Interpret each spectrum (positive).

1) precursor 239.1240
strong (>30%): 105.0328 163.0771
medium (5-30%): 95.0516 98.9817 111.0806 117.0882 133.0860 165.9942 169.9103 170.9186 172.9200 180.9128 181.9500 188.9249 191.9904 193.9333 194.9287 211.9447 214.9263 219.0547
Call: Tentative composition C11H20NaO4+. This scan alone may not settle the call. Much of the strong signal is not assigned to this ion. tR 704 s.

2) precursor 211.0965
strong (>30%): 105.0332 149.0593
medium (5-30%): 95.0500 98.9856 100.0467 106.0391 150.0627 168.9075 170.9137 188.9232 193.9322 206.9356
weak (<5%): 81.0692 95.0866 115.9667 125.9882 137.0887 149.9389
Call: C11H15O4+; most likely C11H14O4 as [M+H]+. No structure assigned. This scan alone may not settle the call. (p = 0.85). tR 687 s.
Peaks: 149.0593 C9H9O2+ | 105.0332 C7H5O+ | 81.0692 C6H9+
Ranked candidates for C11H14O4 [M+H]+: 0.32 2-(2-Hydroxyethoxy)ethyl benzoate, O=C(OCCOCCO)c1ccccc1 | 0.68 not listed

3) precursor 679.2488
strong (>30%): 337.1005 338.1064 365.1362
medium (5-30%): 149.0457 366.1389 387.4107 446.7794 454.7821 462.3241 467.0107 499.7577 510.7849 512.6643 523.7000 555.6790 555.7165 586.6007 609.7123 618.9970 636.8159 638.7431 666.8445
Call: Tentative composition C35H35N8O5S+. This scan alone may not settle the call. (p = 0.73). tR 687 s.
Peaks: 149.0457 C6H5N4O+
Ranked candidates for C35H34N8O5S [M+H]+: 0.19 [C-]#[N+]C(=Cc1cc2c(s1)-c1ccc(N(C)CCOC(=O)NCc3ccc(COc4nc(N)nc5nc[nH]c45)cc3)cc1C2(C)C)C(=O)OC | 0.07 COC(=O)C(C#N)=Cc1cc2c(s1)-c1ccc(N(C)CCOC(=O)NCc3ccc(COc4nc(N)nc5nc[nH]c45)cc3)cc1C2(C)C | 0.74 not listed

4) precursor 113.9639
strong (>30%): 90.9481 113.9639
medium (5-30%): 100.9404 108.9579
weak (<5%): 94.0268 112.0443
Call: Probably not a sample metabolite as such: iron adduct ion, FeC2H4NO+. (p = 0.96). tR 738 s.

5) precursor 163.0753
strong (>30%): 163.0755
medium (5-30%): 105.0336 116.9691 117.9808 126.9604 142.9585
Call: C10H11O2+; most likely C10H10O2 as [M+H]+. No structure assigned. tR 760 s.

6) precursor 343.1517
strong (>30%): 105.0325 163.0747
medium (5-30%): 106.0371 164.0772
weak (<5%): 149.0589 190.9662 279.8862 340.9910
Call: [M+H]+ of C20H22O5; best candidate, uncertain: Di(propylene glycol) dibenzoate, CC(COCC(C)OC(=O)c1ccccc1)OC(=O)c1ccccc1. This scan alone may not settle the call. (p = 0.68). tR 759 s.
Peaks: 163.0747 C10H11O2+ | 105.0325 C7H5O+
Ranked candidates for C20H22O5 [M+H]+: 0.68 Di(propylene glycol) dibenzoate, CC(COCC(C)OC(=O)c1ccccc1)OC(=O)c1ccccc1 | 0.03 2-(2-benzoyloxypropoxy)propyl benzoate, CC(COC(=O)c1ccccc1)OCC(C)OC(=O)c1ccccc1 | 0.29 not listed

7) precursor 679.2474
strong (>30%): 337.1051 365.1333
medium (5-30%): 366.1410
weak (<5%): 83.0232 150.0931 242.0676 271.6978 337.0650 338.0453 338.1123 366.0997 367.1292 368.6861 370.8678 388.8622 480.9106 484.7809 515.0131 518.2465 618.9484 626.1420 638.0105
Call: Tentative composition C35H35N8O5S+. This scan alone may not settle the call. (p = 0.71). tR 758 s.
Peaks: 338.1123 C18H16N3O4+
Ranked candidates for C35H34N8O5S [M+H]+: 0.19 [C-]#[N+]C(=Cc1cc2c(s1)-c1ccc(N(C)CCOC(=O)NCc3ccc(COc4nc(N)nc5nc[nH]c45)cc3)cc1C2(C)C)C(=O)OC | 0.07 COC(=O)C(C#N)=Cc1cc2c(s1)-c1ccc(N(C)CCOC(=O)NCc3ccc(COc4nc(N)nc5nc[nH]c45)cc3)cc1C2(C)C | 0.74 not listed

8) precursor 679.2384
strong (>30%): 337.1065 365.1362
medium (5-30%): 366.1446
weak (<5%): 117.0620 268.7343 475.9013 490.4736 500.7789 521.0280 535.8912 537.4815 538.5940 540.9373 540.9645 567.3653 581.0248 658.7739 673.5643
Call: Candidate ion formulas, none certain: C36H39O13+ (42% of fragment height). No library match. tR 755 s.

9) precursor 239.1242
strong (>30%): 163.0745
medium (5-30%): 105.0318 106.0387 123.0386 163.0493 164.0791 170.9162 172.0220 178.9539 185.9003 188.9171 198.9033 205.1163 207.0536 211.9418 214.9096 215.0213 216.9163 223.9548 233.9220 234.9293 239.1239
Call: Tentative composition C11H20NaO4+. This scan alone may not settle the call. tR 694 s.

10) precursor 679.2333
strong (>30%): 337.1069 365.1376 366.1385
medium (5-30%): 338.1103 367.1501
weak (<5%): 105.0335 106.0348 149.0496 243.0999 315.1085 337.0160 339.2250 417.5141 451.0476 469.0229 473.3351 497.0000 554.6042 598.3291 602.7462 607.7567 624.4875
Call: Candidate ion formulas, none certain: C27H45NaO16P+ (75% of fragment height). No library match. tR 775 s.

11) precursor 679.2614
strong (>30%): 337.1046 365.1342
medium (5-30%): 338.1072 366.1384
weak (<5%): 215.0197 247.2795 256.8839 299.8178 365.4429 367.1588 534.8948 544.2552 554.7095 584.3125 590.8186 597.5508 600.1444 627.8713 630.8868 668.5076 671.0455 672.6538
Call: Candidate ion formulas, none certain: C37H40N2NaO9+ (58% of fragment height). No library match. tR 760 s.

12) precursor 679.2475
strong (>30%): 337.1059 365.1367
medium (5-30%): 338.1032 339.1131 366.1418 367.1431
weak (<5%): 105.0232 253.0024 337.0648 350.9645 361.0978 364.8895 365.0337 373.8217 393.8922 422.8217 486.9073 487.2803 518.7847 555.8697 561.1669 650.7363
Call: C35H35N8O5S+; most likely C35H34N8O5S as [M+H]+. No structure assigned. This scan alone may not settle the call. (p = 0.70). tR 778 s.
Peaks: 253.0024 C8H5N4O4S+
Ranked candidates for C35H34N8O5S [M+H]+: 0.22 [C-]#[N+]C(=Cc1cc2c(s1)-c1ccc(N(C)CCOC(=O)NCc3ccc(COc4nc(N)nc5nc[nH]c45)cc3)cc1C2(C)C)C(=O)OC | 0.11 COC(=O)C(C#N)=Cc1cc2c(s1)-c1ccc(N(C)CCOC(=O)NCc3ccc(COc4nc(N)nc5nc[nH]c45)cc3)cc1C2(C)C | 0.67 not listed

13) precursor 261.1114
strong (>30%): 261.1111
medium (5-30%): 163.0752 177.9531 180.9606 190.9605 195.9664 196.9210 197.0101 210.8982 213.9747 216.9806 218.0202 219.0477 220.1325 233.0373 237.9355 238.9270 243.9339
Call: Tentative composition C15H17O4+. This scan alone may not settle the call. tR 684 s.

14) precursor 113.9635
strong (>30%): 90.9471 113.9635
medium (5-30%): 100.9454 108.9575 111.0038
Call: Probably not a sample metabolite as such: iron adduct ion, FeC2H4NO+. (p = 0.96). tR 729 s.

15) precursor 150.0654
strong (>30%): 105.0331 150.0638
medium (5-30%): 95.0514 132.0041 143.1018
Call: Tentative composition C7H8N3O+. This scan alone may not settle the call. tR 711 s.

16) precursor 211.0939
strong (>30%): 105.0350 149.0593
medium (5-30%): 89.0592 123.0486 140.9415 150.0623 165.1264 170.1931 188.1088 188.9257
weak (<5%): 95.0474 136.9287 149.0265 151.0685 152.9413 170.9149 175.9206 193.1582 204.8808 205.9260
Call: Tentative composition C9H16NaO4+. This spectrum alone may not be enough to confirm it. tR 686 s.

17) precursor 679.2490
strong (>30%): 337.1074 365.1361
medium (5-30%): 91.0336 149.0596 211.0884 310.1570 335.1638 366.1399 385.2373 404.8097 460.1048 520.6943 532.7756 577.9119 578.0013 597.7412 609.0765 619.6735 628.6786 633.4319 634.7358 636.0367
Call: Candidate ion formulas, none certain: C35H39N2O12+ (47% of fragment height). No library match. tR 689 s.

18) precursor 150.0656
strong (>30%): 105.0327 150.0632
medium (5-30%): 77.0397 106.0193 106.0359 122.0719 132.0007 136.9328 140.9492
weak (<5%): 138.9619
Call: The ion is C7H8N3O+. This scan alone may not settle the call. tR 743 s.

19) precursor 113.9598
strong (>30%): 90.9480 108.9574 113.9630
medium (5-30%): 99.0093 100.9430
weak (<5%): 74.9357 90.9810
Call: Likely inorganic or metal-containing ion. (p = 0.80). tR 727 s.

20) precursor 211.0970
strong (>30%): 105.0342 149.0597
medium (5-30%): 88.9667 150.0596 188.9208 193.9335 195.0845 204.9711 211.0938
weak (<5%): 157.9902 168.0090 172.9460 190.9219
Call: [M+H]+ of C11H14O4, probably 2-(2-Hydroxyethoxy)ethyl benzoate, O=C(OCCOCCO)c1ccccc1. This scan alone may not settle the call. (p = 0.72). tR 685 s.
Peaks: 211.0938 C11H15O4+ precursor | 149.0597 C9H9O2+ (piece *CCOC(=O)c1ccccc1) | 105.0342 C7H5O+ benzoyl
Ranked candidates for C11H14O4 [M+H]+: 0.72 2-(2-Hydroxyethoxy)ethyl benzoate, O=C(OCCOCCO)c1ccccc1 | 0.28 not listed

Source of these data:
Organism or sample type: Homo sapiens
Mass spectrometer: maXis
Material: feces
Dataset: Danone fermentation study
